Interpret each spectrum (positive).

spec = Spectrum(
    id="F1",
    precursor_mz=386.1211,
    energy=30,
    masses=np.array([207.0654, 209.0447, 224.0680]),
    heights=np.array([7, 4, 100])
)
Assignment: Neutral losses: C6H10O5 to 224.0680. Formula candidates: C13H25NO10P+ (100% of fragment height); C18H21NNaO7+ (100% of fragment height). Observed at 3.4 min.

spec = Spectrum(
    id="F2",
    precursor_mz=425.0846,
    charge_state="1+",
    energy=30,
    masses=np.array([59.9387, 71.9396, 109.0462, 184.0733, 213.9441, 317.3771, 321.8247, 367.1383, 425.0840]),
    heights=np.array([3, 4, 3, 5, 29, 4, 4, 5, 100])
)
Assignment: Composition C17H22KO10+; not identified further. Another ion of the same compound would help confirm this. Observed at 3.4 min.

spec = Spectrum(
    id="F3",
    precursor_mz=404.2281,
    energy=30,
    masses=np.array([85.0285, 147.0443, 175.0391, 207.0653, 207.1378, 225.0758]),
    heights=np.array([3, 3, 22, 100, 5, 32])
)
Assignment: Ion C19H34NO8+, likely [M+NH4]+ of C19H30O8; structure open. This scan alone may not settle the call. The spectrum may be mixed. Observed at 3.3 min.
Peak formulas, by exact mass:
  175.0391 C10H7O3+
  207.0653 C11H11O4+
  207.1378 C13H19O2+

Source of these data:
Organism or sample type: Arabidopsis thaliana
MS platform: Thermo Q Exactive HF hybrid Orbitrap
Sample: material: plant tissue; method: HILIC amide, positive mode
Dataset: Arabidopsis Nit1 knockout metabolomics
